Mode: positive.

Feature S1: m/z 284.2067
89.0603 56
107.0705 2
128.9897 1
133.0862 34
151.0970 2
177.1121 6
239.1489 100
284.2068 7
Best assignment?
[M+NH4]+ of C12H26O6; best candidate, uncertain: 3,6,9,12,15-Pentaoxaheptadecan-1-ol, CCOCCOCCOCCOCCOCCO. Class: Organooxygen compounds. Estimated probability 0.55. Retention time: 0.7 min.
Annotated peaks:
- 284.2068: precursor
- 239.1489: C10H23O6+ loss of C2H7N
- 133.0862: C6H13O3+
- 89.0603: C4H9O2+
Chance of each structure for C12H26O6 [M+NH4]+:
- 3,6,9,12,15-Pentaoxaheptadecan-1-ol, CCOCCOCCOCCOCCOCCO (55%)
- other (45%)

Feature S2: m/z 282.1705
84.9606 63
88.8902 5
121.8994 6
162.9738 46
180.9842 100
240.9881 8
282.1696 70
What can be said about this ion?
Tentative composition C15H24NO4+. This scan alone may not settle the call. Some main peaks are unassigned, so the spectrum may be mixed. Retention time: 1.1 min.

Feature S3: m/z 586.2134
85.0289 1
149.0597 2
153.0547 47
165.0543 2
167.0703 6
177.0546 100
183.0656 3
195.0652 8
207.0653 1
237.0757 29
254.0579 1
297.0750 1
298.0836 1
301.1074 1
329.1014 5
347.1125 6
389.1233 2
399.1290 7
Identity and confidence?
Ion C26H36NO14+, likely [M+NH4]+ of C26H32O14; structure open. Estimated probability 0.77. Retention time: 1.2 min.
Annotated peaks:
- 399.1290: C18H23O10+
- 347.1125: C18H19O7+
- 329.1014: C18H17O6+
- 237.0757: C12H13O5+
- 195.0652: C10H11O4+
- 177.0546: C10H9O3+
- 167.0703: C9H11O3+
- 153.0547: C8H9O3+
Chance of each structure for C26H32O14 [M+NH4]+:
- Tarennin, COc1cc(C=CC(=O)OC2CC(C)(O)C3C(OC4OC(CO)C(O)C(O)C4O)OC=C(C(=O)O)C23)ccc1O (30%)
- other (70%)

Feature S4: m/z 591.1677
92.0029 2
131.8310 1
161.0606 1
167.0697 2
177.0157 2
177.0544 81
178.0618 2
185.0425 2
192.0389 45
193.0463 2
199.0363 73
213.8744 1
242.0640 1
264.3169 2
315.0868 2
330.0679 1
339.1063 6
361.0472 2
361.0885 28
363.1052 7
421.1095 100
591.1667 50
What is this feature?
Tentative composition C26H32NaO14+. Estimated probability 0.81. Retention time: 1.2 min.
Annotated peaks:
- 591.1667: precursor
- 421.1095: C18H22NaO10+
- 363.1052: C16H20NaO8+
- 361.0885: C16H18NaO8+
- 199.0363: C10H8NaO3+
- 192.0389: C8H9NaO4+•
- 177.0544: C10H9O3+

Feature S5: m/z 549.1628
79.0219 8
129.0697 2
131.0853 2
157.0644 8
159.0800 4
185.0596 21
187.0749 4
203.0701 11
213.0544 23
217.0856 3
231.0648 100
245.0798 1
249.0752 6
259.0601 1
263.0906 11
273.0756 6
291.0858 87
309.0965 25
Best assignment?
Formula candidates: C26H29O13+ 0.31; C23H33O13S+ 0.09. Retention time: 1.2 min.

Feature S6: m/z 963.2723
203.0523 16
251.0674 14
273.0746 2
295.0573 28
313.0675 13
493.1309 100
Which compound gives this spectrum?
Tentative composition C42H52NaO24+. Estimated probability 0.73. Retention time: 1.2 min.
Annotated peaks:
- 313.0675: C15H14NaO6+
- 295.0573: C15H12NaO5+
- 251.0674: C14H12NaO3+
- 203.0523: C6H12NaO6+

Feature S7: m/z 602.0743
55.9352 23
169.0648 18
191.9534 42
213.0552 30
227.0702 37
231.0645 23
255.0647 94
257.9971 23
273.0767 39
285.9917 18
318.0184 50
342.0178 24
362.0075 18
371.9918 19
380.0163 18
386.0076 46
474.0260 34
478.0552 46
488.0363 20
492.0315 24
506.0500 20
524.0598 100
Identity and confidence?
Formula candidates: C30H20NO11S+ 0.08. Retention time: 1.2 min.

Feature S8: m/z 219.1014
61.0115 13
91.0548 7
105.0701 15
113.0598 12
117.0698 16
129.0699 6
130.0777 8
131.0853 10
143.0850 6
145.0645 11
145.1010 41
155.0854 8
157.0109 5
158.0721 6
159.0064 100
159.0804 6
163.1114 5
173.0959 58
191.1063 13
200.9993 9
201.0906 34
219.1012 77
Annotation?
Composition C13H15O3+; not identified further. Estimated probability 1.00. Retention time: 1.7 min.
Annotated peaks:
- 219.1012: precursor
- 201.0906: C13H13O2+ loss of H2O
- 191.1063: C12H15O2+ loss of CO
- 173.0959: C12H13O+ loss of CH2O2
- 163.1114: C11H15O+ loss of C2O2
- 159.0804: C11H11O+ loss of C2H4O2
- 155.0854: C12H11+ loss of CH2O2 + H2O
- 145.1010: C11H13+ loss of C2H2O3
- 145.0645: C10H9O+ loss of C3H6O2
- 143.0850: C11H11+ loss of C2H4O3
- 131.0853: C10H11+ loss of C3H4O3
- 129.0699: C10H9+ loss of C3H6O3
- 117.0698: C9H9+
- 113.0598: C6H9O2+
- 105.0701: C8H9+
- 91.0548: C7H7+

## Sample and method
Source: Plumeria rubra
Mass spectrometer: Q Exactive
Extract: ethyl acetate (100%)
Method: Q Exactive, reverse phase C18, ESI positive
Material: leaves
Study: sdiv ecometabolomics toydataset
